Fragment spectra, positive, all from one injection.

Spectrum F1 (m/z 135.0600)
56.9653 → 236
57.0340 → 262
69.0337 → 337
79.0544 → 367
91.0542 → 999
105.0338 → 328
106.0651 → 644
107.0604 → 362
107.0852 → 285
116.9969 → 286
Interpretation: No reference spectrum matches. No confident formula. Fragments with one fitting formula: 57.0340 C3H5O+. Retention time: 0.2 min.

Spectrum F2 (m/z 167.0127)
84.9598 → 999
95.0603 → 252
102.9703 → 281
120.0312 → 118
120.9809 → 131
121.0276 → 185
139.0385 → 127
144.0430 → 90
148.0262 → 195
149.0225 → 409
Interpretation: Reads as inorganic or metal-containing ion. A better scan would help confirm this. Estimated probability 0.78. Retention time: 0.2 min.

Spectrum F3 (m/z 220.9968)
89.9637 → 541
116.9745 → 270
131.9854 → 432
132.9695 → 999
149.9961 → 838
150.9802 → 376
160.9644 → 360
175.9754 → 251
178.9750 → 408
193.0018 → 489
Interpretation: Reads as inorganic or metal-containing ion. Estimated probability 0.80. Retention time: 0.1 min.

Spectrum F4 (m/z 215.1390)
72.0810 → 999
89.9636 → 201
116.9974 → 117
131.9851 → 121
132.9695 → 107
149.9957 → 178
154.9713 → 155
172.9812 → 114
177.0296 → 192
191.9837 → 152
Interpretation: Ion formula probably C10H19N2O3+. A better scan would help confirm this. Some main peaks are unassigned, so the spectrum may be mixed. Retention time: 0.1 min.

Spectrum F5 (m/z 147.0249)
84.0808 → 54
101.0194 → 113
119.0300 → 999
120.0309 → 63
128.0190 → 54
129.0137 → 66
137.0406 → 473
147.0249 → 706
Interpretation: Probably not a sample metabolite as such: magnesium adduct ion, MgC2H7N2O4+. Estimated probability 0.55. Retention time: 0.2 min.

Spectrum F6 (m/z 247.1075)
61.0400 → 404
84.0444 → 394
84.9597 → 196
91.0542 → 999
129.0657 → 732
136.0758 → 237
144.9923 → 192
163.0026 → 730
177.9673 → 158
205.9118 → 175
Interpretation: Likely Antineoplaston A10, O=C1CCC(NC(=O)Cc2ccccc2)C(=O)N1 or a close isomer (C13H14N2O3, [M+H]+). Estimated probability 0.79. Retention time: 0.1 min.
Candidates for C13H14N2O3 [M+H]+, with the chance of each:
  0.49 Antineoplaston A10, O=C1CCC(NC(=O)Cc2ccccc2)C(=O)N1
  0.04 O=C1CCC(NC(=O)C2=CC=CCC=C2)C(=O)N1
  0.47 not listed
Fragment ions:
  84.0444 C4H6NO+
  91.0542 C7H7+
  129.0657 C5H9N2O2+
  136.0758 C8H10NO+

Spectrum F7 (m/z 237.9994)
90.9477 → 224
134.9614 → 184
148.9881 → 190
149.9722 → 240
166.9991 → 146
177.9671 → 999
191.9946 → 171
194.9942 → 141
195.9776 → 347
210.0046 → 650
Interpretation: Reads as inorganic or metal-containing ion. Estimated probability 0.80. Retention time: 0.2 min.

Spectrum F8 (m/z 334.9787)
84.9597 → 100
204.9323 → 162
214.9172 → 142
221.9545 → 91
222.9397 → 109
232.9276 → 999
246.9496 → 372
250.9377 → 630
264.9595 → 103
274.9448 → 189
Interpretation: Reads as inorganic or metal-containing ion. Estimated probability 0.80. Retention time: 0.2 min.

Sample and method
Organism: Homo sapiens
Mass spectrometer: Q Exactive
Preparation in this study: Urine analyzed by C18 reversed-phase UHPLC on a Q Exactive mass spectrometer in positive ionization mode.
Sample: method: C18 RP-UHPLC positive mode, Q Exactive; clinical group: type 1 diabetes; material: urine
Study: SEED Grants - - Urine
MassIVE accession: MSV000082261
